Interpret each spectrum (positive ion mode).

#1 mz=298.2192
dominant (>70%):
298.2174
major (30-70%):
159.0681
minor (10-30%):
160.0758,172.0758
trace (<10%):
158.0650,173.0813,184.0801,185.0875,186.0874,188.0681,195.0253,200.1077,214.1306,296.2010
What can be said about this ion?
[M+H]+ of C20H27NO; a weak lead is CCCCCCCCC=CCc1cc(=O)c2ccccc2[nH]1 or something close to it. Confidence 0.51. Retention time: 268 s.
Peaks:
298.2174 C20H28NO+ precursor
200.1077 C13H14NO+ loss of C7H14
172.0758 C11H10NO+
160.0758 C10H10NO+
Ranked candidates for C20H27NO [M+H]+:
CCCCCCCCC=CCc1cc(=O)c2ccccc2[nH]1 (51%)
2-[(E)-dec-1-enyl]-1-methylquinolin-4-one, CCCCCCCCC=Cc1cc(=O)c2ccccc2n1C (6%)
2-octyl-1-prop-1-enylquinolin-4-one, CC=Cn1c(CCCCCCCC)cc(=O)c2ccccc21 (4%)
none of these (39%)

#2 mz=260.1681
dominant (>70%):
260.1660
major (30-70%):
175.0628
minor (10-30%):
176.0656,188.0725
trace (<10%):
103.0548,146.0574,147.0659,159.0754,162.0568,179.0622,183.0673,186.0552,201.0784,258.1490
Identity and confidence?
Likely formula C16H21NO2 ([M+H]+, ion C16H22NO2+). Confidence 0.76. Retention time: 278 s.
Peaks:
260.1660 C16H22NO2+ precursor
188.0725 C11H10NO2+ loss of C5H12
162.0568 C9H8NO2+ loss of C7H14
103.0548 C8H7+
Ranked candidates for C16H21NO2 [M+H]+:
2-heptyl-3-hydroxy-4(1H)-Quinolone, CCCCCCCc1nc2ccccc2c(O)c1O (25%)
none of these (75%)

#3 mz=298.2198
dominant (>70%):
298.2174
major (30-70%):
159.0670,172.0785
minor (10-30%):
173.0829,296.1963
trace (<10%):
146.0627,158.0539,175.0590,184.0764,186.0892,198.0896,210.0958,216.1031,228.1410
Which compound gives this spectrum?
Best ion formula, uncertain: C20H28NO+. A better scan would help confirm this. Retention time: 260 s.

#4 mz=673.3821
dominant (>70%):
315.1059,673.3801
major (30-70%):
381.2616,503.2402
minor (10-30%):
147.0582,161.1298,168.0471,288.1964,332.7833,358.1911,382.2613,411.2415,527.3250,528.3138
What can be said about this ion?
Best ion formula, uncertain: C32H58NaO13+. A better scan would help confirm this. Confidence 0.76. Retention time: 287 s.
Peaks:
673.3801 C32H58NaO13+ precursor
503.2402 C22H40NaO11+
411.2415 C22H35O7+
Ranked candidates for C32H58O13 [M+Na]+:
Rha-Rha-C10-C10, CCCCCCCC(CC(=O)O)OC(=O)CC(CCCCCCC)OC1OC(C)C(O)C(O)C1OC1OC(C)C(O)C(O)C1O (28%)
CCCCCCCC(CC(=O)O)OC(=O)CC(CCCCCCC)OC1OC(C)C(O)C(OC2OC(C)C(O)C(O)C2O)C1O (4%)
CC1OC(OC2C(OCCCCCCCCCC(=O)OCCCCCCCCCC(=O)O)OC(C)C(O)C2O)C(O)C(O)C1O (4%)
none of these (64%)

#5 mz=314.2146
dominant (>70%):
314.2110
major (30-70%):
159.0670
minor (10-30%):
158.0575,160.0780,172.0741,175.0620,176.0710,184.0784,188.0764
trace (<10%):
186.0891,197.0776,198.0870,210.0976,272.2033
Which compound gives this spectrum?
Likely formula C20H27NO2 ([M+H]+, ion C20H28NO2+). Retention time: 274 s.

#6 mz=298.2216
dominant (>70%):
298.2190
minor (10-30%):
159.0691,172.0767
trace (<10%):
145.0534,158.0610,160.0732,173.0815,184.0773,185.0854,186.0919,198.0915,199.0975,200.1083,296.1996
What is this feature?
[M+H]+ of C20H27NO; a weak lead is CCCCCCCCC=CCc1cc(=O)c2ccccc2[nH]1 or something close to it. Confidence 0.53. Retention time: 287 s.
Peaks:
298.2190 C20H28NO+ precursor
198.0915 C13H12NO+
186.0919 C12H12NO+
184.0773 C12H10NO+
172.0767 C11H10NO+
158.0610 C10H8NO+
Ranked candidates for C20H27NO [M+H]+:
CCCCCCCCC=CCc1cc(=O)c2ccccc2[nH]1 (53%)
2-[(E)-dec-1-enyl]-1-methylquinolin-4-one, CCCCCCCCC=Cc1cc(=O)c2ccccc2n1C (6%)
2-octyl-1-prop-1-enylquinolin-4-one, CC=Cn1c(CCCCCCCC)cc(=O)c2ccccc21 (4%)
none of these (37%)

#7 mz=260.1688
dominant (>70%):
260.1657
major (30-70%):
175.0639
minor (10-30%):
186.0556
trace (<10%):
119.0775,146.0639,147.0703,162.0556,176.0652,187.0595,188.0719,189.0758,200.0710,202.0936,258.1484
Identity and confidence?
Probably not a sample metabolite as such: calcium adduct ion, CaC15H26N+. A better scan would help confirm this. Confidence 0.66. Retention time: 268 s.

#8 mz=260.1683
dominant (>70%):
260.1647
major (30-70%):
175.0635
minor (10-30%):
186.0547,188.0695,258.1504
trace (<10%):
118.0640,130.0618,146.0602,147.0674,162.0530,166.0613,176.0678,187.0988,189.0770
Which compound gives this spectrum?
Likely formula C16H21NO2 ([M+H]+, ion C16H22NO2+). Confidence 0.73. Retention time: 272 s.
Peaks:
260.1647 C16H22NO2+ precursor
188.0695 C11H10NO2+ loss of C5H12
162.0530 C9H8NO2+ loss of C7H14
146.0602 C9H8NO+
118.0640 C8H8N+
Ranked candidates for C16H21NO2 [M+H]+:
2-heptyl-3-hydroxy-4(1H)-Quinolone, CCCCCCCc1nc2ccccc2c(O)c1O (24%)
none of these (76%)

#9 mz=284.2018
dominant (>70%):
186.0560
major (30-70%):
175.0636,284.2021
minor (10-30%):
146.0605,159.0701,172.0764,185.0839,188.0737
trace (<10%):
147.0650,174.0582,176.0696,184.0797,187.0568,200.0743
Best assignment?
Probably not a sample metabolite as such: calcium adduct ion, CaC13H30N3O+. Confidence 0.91. Retention time: 281 s.

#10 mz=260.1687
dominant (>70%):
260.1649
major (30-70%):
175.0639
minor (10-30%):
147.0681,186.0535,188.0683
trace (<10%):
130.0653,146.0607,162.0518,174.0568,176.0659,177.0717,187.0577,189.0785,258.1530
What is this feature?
Likely formula C16H21NO2 ([M+H]+, ion C16H22NO2+). Confidence 0.74. Retention time: 264 s.
Peaks:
260.1649 C16H22NO2+ precursor
188.0683 C11H10NO2+ loss of C5H12
174.0568 C10H8NO2+ loss of C6H14
146.0607 C9H8NO+
130.0653 C9H8N+
Ranked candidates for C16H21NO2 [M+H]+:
2-heptyl-3-hydroxy-4(1H)-Quinolone, CCCCCCCc1nc2ccccc2c(O)c1O (24%)
none of these (76%)

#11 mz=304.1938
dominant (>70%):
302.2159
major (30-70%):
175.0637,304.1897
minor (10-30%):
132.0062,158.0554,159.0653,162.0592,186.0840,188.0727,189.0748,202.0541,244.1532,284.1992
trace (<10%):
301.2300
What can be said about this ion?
Best ion formula, uncertain: C18H26NO3+. A better scan would help confirm this. Some main peaks are unassigned, so the spectrum may be mixed. Retention time: 287 s.

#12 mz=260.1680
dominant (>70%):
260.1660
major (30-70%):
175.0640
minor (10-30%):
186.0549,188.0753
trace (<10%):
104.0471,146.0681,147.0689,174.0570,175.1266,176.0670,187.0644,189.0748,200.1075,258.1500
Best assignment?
[M+H]+ of C16H21NO2; best candidate, uncertain: 2-heptyl-3-hydroxy-4(1H)-Quinolone, CCCCCCCc1nc2ccccc2c(O)c1O. Retention time: 280 s.

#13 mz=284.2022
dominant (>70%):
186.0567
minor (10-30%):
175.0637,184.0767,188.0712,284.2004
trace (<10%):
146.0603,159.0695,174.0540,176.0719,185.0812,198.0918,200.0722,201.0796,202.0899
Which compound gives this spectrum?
Probably not a sample metabolite as such: calcium adduct ion, CaC13H30N3O+. Confidence 0.91. Retention time: 287 s.

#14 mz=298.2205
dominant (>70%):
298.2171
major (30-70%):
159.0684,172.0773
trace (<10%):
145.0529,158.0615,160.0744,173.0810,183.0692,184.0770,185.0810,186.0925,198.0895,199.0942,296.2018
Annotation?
[M+H]+ of C20H27NO; a weak lead is CCCCCCCCC=CCc1cc(=O)c2ccccc2[nH]1 or something close to it. Confidence 0.52. Retention time: 276 s.
Peaks:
298.2171 C20H28NO+ precursor
198.0895 C13H12NO+
186.0925 C12H12NO+
184.0770 C12H10NO+
172.0773 C11H10NO+
158.0615 C10H8NO+
Ranked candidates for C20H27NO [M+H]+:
CCCCCCCCC=CCc1cc(=O)c2ccccc2[nH]1 (52%)
2-[(E)-dec-1-enyl]-1-methylquinolin-4-one, CCCCCCCCC=Cc1cc(=O)c2ccccc2n1C (6%)
2-octyl-1-prop-1-enylquinolin-4-one, CC=Cn1c(CCCCCCCC)cc(=O)c2ccccc21 (4%)
none of these (38%)

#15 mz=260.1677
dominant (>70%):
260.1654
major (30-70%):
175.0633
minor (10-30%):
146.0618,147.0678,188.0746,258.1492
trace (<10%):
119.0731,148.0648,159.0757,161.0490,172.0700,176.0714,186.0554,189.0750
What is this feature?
Likely formula C16H21NO2 ([M+H]+, ion C16H22NO2+). Confidence 0.75. Retention time: 282 s.
Peaks:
260.1654 C16H22NO2+ precursor
176.0714 C10H10NO2+ loss of C6H12
146.0618 C9H8NO+
Ranked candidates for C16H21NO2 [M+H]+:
2-heptyl-3-hydroxy-4(1H)-Quinolone, CCCCCCCc1nc2ccccc2c(O)c1O (24%)
none of these (76%)

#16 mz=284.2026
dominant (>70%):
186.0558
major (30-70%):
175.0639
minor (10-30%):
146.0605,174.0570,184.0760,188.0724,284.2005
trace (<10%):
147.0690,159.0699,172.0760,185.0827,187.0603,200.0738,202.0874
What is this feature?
Best ion formula, uncertain: C19H26NO+. A better scan would help confirm this. Some main peaks are unassigned, so the spectrum may be mixed. Retention time: 289 s.

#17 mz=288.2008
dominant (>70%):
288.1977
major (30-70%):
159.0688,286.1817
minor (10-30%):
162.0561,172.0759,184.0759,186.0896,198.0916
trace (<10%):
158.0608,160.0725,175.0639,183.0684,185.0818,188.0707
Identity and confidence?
Best ion formula, uncertain: C18H26NO2+. Confidence 0.71. Retention time: 266 s.
Peaks:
288.1977 C18H26NO2+ precursor
188.0707 C11H10NO2+
186.0896 C12H12NO+
172.0759 C11H10NO+
162.0561 C9H8NO2+
158.0608 C10H8NO+

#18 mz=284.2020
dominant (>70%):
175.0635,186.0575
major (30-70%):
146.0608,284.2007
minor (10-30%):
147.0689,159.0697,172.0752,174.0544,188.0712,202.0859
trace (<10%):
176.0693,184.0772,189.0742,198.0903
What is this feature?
Probably not a sample metabolite as such: calcium adduct ion, CaC13H30N3O+. Confidence 0.91. Retention time: 277 s.

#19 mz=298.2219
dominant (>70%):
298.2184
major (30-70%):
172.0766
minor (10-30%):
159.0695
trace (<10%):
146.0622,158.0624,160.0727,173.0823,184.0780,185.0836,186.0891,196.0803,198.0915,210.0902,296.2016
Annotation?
[M+H]+ of C20H27NO; a weak lead is CCCCCCCCC=CCc1cc(=O)c2ccccc2[nH]1 or something close to it. Likely class: Quinolines and derivatives. Confidence 0.51. Retention time: 289 s.
Peaks:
298.2184 C20H28NO+ precursor
198.0915 C13H12NO+
172.0766 C11H10NO+
Ranked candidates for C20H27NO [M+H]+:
CCCCCCCCC=CCc1cc(=O)c2ccccc2[nH]1 (51%)
2-[(E)-dec-1-enyl]-1-methylquinolin-4-one, CCCCCCCCC=Cc1cc(=O)c2ccccc2n1C (6%)
2-octyl-1-prop-1-enylquinolin-4-one, CC=Cn1c(CCCCCCCC)cc(=O)c2ccccc21 (4%)
none of these (39%)

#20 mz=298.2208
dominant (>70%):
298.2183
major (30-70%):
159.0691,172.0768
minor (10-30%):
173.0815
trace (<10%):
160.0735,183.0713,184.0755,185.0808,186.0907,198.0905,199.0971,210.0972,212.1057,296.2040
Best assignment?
Best ion formula, uncertain: C20H28NO+. A better scan would help confirm this. Confidence 0.51. Retention time: 280 s.
Peaks:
298.2183 C20H28NO+ precursor
212.1057 C14H14NO+ loss of C6H14
198.0905 C13H12NO+
186.0907 C12H12NO+
184.0755 C12H10NO+
172.0768 C11H10NO+

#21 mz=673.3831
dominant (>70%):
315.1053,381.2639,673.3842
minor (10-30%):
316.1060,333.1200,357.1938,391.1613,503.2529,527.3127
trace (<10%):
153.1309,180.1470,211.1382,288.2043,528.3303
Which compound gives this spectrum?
[M+Na]+ of C32H58O13; a weak lead is Rha-Rha-C10-C10, CCCCCCCC(CC(=O)O)OC(=O)CC(CCCCCCC)OC1OC(C)C(O)C(O)C1OC1OC(C)C(O)C(O)C1O or something close to it. Confidence 0.61. Retention time: 289 s.
Peaks:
673.3842 C32H58NaO13+ precursor
527.3127 C26H48NaO9+
503.2529 C24H39O11+
357.1938 C18H29O7+
333.1200 C14H21O9+
Ranked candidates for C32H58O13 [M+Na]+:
Rha-Rha-C10-C10, CCCCCCCC(CC(=O)O)OC(=O)CC(CCCCCCC)OC1OC(C)C(O)C(O)C1OC1OC(C)C(O)C(O)C1O (61%)
CCCCCCCC(CC(=O)O)OC(=O)CC(CCCCCCC)OC1OC(C)C(O)C(OC2OC(C)C(O)C(O)C2O)C1O (6%)
CCCCCCCC(CC(=O)O)OC(=O)CC(CCCCCCC)OC1(OC2OC(C)C(O)C(O)C2O)COC(C)C(O)C1O (5%)
CCCCCC(C)C(CC(=O)O)OC(=O)CC(OC1OC(C)C(O)C(O)C1OC1OC(C)C(O)C(O)C1O)C(C)CCCCC (4%)
none of these (24%)

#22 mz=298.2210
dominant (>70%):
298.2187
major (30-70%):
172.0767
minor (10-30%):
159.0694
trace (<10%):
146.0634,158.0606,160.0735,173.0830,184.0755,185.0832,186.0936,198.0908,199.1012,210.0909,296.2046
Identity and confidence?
[M+H]+ of C20H27NO; a weak lead is CCCCCCCCC=CCc1cc(=O)c2ccccc2[nH]1 or something close to it. Confidence 0.53. Retention time: 278 s.
Peaks:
298.2187 C20H28NO+ precursor
198.0908 C13H12NO+
184.0755 C12H10NO+
172.0767 C11H10NO+
Ranked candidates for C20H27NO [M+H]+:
CCCCCCCCC=CCc1cc(=O)c2ccccc2[nH]1 (53%)
2-[(E)-dec-1-enyl]-1-methylquinolin-4-one, CCCCCCCCC=Cc1cc(=O)c2ccccc2n1C (6%)
2-octyl-1-prop-1-enylquinolin-4-one, CC=Cn1c(CCCCCCCC)cc(=O)c2ccccc21 (4%)
none of these (37%)

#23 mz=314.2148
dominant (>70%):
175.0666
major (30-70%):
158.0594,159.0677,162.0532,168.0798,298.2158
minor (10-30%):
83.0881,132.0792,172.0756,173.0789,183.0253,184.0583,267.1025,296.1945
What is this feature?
Best ion formula, uncertain: C20H28NO2+. A better scan would help confirm this. Retention time: 264 s.

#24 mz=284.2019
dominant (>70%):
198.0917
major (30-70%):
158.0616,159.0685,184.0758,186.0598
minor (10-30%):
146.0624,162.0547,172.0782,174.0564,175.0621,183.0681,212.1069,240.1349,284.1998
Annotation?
Probably not a sample metabolite as such: calcium adduct ion, CaC15H32O2+. Confidence 0.75. Retention time: 268 s.

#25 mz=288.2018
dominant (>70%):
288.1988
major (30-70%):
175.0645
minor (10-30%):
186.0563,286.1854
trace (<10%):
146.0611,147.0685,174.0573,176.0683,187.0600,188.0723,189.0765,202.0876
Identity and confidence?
Probably not a sample metabolite as such: calcium adduct ion, CaC17H30N+. Confidence 0.56. Retention time: 288 s.

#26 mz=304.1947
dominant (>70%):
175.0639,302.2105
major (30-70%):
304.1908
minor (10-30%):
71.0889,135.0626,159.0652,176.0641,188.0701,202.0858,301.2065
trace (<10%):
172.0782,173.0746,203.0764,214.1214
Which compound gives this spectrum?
Best ion formula, uncertain: C18H26NO3+. A better scan would help confirm this. Retention time: 281 s.

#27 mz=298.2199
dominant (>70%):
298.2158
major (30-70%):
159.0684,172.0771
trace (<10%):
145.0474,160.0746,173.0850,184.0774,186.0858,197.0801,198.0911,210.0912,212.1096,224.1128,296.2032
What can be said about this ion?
[M+H]+ of C20H27NO; a weak lead is CCCCCCCCC=CCc1cc(=O)c2ccccc2[nH]1 or something close to it. Likely class: Quinolines and derivatives. Confidence 0.51. Retention time: 270 s.
Peaks:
298.2158 C20H28NO+ precursor
198.0911 C13H12NO+
184.0774 C12H10NO+
172.0771 C11H10NO+
Ranked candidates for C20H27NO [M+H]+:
CCCCCCCCC=CCc1cc(=O)c2ccccc2[nH]1 (51%)
2-[(E)-dec-1-enyl]-1-methylquinolin-4-one, CCCCCCCCC=Cc1cc(=O)c2ccccc2n1C (6%)
2-octyl-1-prop-1-enylquinolin-4-one, CC=Cn1c(CCCCCCCC)cc(=O)c2ccccc21 (4%)
none of these (39%)

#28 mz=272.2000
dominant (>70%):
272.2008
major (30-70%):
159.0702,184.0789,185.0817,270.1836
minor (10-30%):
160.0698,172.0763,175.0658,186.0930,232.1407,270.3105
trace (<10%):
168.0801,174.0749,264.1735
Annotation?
Best ion formula, uncertain: C18H26NO+. A better scan would help confirm this. Retention time: 287 s.

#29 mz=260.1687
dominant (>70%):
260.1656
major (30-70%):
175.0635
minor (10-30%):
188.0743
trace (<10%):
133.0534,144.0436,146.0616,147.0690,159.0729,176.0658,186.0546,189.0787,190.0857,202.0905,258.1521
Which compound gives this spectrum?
Likely formula C16H21NO2 ([M+H]+, ion C16H22NO2+). Confidence 0.75. Retention time: 270 s.
Peaks:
260.1656 C16H22NO2+ precursor
190.0857 C11H12NO2+ loss of C5H10
146.0616 C9H8NO+
144.0436 C9H6NO+
Ranked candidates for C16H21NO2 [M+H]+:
2-heptyl-3-hydroxy-4(1H)-Quinolone, CCCCCCCc1nc2ccccc2c(O)c1O (24%)
none of these (76%)

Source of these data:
Sample origin: Pseudomonas aeruginosa
Acquired on: microTOF LC
Preparation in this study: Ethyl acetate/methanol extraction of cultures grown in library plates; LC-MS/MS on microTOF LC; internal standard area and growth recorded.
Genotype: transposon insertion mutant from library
Extract: ethyl acetate/methanol
Strain: PA14
Data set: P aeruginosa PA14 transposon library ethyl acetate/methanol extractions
Keywords: proteomics
MassIVE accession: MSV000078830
